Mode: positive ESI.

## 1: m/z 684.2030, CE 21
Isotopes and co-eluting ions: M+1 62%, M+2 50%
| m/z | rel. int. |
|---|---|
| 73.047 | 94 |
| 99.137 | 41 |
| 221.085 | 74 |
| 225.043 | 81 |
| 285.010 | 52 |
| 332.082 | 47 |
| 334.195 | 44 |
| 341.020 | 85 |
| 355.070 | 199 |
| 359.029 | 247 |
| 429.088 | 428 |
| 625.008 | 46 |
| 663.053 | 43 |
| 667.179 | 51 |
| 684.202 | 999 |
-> Reads as siloxane background ion. Confidence 0.95. RT 17.7 min.

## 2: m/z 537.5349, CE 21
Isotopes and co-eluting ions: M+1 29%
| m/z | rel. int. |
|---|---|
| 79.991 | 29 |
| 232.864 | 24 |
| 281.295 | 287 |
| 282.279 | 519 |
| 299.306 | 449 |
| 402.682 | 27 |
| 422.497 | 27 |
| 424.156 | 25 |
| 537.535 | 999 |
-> Likely N-[2-(hexadecanoylamino)ethyl]hexadecanamide, CCCCCCCCCCCCCCCC(=O)NCCNC(=O)CCCCCCCCCCCCCCC or a close isomer (C34H68N2O2, [M+H]+). Class: Fatty Acyls. Confidence 0.72. RT 17.7 min.
Possible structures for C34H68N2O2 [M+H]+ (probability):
N-[2-(hexadecanoylamino)ethyl]hexadecanamide, CCCCCCCCCCCCCCCC(=O)NCCNC(=O)CCCCCCCCCCCCCCC: 0.72
2-hexyl-N-[2-(2-hexyldecanoylamino)ethyl]decanamide, CCCCCCCCC(CCCCCC)C(=O)NCCNC(=O)C(CCCCCC)CCCCCCCC: 0.04
none of these: 0.24
Peaks:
m/z 281.295 C18H37N2+
m/z 282.279 C18H36NO+
m/z 299.306 C18H39N2O+
m/z 537.535 C34H69N2O2+ precursor

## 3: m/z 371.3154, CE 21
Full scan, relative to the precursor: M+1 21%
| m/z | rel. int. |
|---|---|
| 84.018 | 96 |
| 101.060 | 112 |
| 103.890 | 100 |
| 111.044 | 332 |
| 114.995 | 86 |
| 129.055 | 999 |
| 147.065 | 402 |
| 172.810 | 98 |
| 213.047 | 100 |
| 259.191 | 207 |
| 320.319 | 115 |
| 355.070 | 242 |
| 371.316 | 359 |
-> Likely Di(2-ethylhexyl) adipate, CCCCC(CC)COC(=O)CCCCC(=O)OCC(CC)CCCC (C22H42O4, [M+H]+). Class: Fatty Acyls. Confidence 0.72. RT 17.7 min.
Possible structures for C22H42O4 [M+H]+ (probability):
Di(2-ethylhexyl) adipate, CCCCC(CC)COC(=O)CCCCC(=O)OCC(CC)CCCC: 0.72
Dioctyl adipate, CCCCCCCCOC(=O)CCCCC(=O)OCCCCCCCC: 0.07
none of these: 0.21
Peaks:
m/z 101.060 C5H9O2+
m/z 111.044 C6H7O2+
m/z 129.055 C6H9O3+
m/z 147.065 C6H11O4+
m/z 259.191 C14H27O4+ (loss of C8H16)
m/z 371.316 C22H43O4+ precursor

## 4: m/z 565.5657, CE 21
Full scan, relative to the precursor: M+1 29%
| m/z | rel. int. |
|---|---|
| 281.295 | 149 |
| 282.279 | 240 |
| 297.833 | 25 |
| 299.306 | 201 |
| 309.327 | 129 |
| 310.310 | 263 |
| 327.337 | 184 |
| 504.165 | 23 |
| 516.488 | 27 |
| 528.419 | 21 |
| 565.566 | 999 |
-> Likely N-[2-(hexadecanoylamino)ethyl]octadecanamide, CCCCCCCCCCCCCCCCCC(=O)NCCNC(=O)CCCCCCCCCCCCCCC or a close isomer (C36H72N2O2, [M+H]+). Confidence 0.72. RT 17.7 min.
Possible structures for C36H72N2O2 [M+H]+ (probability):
N-[2-(hexadecanoylamino)ethyl]octadecanamide, CCCCCCCCCCCCCCCCCC(=O)NCCNC(=O)CCCCCCCCCCCCCCC: 0.72
none of these: 0.28
Peaks:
m/z 281.295 C18H37N2+
m/z 282.279 C18H36NO+
m/z 299.306 C18H39N2O+
m/z 309.327 C20H41N2+
m/z 310.310 C20H40NO+
m/z 327.337 C20H43N2O+
m/z 565.566 C36H73N2O2+ precursor

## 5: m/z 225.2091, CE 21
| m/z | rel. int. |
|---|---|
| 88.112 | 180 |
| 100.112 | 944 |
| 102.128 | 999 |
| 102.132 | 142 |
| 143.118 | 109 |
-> Formula: undetermined. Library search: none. The spectrum may be mixed. RT 17.7 min.

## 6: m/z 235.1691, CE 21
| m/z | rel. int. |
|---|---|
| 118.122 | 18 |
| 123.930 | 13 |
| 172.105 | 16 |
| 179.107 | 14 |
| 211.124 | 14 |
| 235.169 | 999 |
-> Best ion formula, uncertain: C15H23O2+. RT 17.7 min.

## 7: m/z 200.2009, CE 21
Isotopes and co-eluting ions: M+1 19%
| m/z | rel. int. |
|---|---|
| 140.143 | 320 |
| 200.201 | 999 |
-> Ion C12H26NO+, likely [M+H]+ of C12H25NO; structure open. Confidence 0.76. RT 17.7 min.
Peaks:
m/z 140.143 C9H18N+ (loss of C3H8O)
m/z 200.201 C12H26NO+ precursor

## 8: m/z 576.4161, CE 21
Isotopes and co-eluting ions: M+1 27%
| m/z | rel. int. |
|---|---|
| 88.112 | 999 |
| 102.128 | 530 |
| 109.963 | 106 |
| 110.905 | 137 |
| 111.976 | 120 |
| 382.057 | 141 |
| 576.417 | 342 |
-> Formula candidates: C36H54N3O3+ 0.10. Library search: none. RT 17.7 min.

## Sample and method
Organism or sample type: Homo sapiens; human cytomegalovirus
MS platform: Thermo Orbitrap Exploris 240
Strain: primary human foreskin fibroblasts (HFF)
Treatment: HCMV infection with vehicle (water)
Method: positive mode, reversed phase C18
Material: cultured primary fibroblast cells
Time: 72 hours post infection
Sample: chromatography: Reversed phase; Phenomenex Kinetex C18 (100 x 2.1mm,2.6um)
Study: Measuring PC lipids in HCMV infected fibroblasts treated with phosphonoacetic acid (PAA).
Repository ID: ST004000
